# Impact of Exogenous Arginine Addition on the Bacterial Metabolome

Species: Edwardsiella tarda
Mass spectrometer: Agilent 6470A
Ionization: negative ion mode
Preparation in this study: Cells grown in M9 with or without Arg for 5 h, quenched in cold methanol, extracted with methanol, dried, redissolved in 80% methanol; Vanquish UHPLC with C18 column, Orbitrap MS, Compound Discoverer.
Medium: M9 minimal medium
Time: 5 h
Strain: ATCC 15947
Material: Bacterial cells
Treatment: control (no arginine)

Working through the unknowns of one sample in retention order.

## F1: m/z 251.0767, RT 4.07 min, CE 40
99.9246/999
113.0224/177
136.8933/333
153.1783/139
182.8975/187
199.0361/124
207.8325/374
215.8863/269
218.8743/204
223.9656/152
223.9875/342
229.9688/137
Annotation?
Likely inorganic or metal-containing ion.

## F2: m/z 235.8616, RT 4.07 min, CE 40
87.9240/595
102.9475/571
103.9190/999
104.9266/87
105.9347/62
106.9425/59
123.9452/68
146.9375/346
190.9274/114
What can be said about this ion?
Likely inorganic or metal-containing ion. The spectrum may be mixed.

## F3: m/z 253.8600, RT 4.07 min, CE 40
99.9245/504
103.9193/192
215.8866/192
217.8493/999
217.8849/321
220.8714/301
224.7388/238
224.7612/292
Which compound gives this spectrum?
Likely inorganic or metal-containing ion. The spectrum may be mixed.

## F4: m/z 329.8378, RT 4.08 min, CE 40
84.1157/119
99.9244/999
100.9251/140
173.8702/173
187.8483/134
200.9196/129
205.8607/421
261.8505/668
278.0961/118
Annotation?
Likely inorganic or metal-containing ion.

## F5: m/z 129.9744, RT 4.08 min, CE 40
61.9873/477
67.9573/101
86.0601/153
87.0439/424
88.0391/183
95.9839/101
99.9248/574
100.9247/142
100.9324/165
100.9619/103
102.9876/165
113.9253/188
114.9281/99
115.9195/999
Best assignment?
Likely inorganic or metal-containing ion. The spectrum may be mixed.

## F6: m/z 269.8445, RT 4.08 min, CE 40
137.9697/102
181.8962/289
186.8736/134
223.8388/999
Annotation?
Likely inorganic or metal-containing ion. The spectrum may be mixed.

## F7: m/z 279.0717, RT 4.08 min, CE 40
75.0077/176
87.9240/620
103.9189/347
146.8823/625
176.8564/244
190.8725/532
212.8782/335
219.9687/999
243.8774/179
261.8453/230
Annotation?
Likely inorganic or metal-containing ion. The spectrum may be mixed.

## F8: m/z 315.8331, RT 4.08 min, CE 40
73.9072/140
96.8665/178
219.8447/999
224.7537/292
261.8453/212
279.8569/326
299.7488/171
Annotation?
Likely inorganic or metal-containing ion.

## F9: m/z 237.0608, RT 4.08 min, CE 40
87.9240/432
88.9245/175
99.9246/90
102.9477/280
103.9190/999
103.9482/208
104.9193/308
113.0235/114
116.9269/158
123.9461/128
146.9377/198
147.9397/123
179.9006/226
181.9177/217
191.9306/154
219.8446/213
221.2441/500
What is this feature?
Likely inorganic or metal-containing ion. The spectrum may be mixed.

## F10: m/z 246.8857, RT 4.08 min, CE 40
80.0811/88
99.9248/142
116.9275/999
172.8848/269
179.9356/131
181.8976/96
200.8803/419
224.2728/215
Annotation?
Likely inorganic or metal-containing ion.

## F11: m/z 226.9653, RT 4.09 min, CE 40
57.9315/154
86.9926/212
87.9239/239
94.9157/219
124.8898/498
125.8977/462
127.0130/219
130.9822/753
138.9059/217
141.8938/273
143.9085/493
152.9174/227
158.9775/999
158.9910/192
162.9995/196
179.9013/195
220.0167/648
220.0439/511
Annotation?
Likely inorganic or metal-containing ion.

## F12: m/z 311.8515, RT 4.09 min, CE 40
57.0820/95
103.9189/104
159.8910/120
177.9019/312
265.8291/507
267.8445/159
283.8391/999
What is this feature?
Likely inorganic or metal-containing ion. The spectrum may be mixed.

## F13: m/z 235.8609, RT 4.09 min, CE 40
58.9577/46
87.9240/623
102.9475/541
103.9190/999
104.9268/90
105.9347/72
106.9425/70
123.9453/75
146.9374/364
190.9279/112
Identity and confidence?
Likely inorganic or metal-containing ion. The spectrum may be mixed.

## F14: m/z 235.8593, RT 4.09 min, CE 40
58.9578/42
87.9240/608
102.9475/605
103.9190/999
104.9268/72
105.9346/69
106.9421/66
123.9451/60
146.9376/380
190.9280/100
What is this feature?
Likely inorganic or metal-containing ion. The spectrum may be mixed.

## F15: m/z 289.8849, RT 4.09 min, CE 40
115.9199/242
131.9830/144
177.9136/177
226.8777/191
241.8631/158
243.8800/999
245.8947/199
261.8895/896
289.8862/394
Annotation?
Likely inorganic or metal-containing ion.

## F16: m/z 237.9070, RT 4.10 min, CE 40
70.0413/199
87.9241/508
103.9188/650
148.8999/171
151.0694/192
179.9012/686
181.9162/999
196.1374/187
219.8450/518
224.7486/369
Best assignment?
Likely inorganic or metal-containing ion. The spectrum may be mixed.
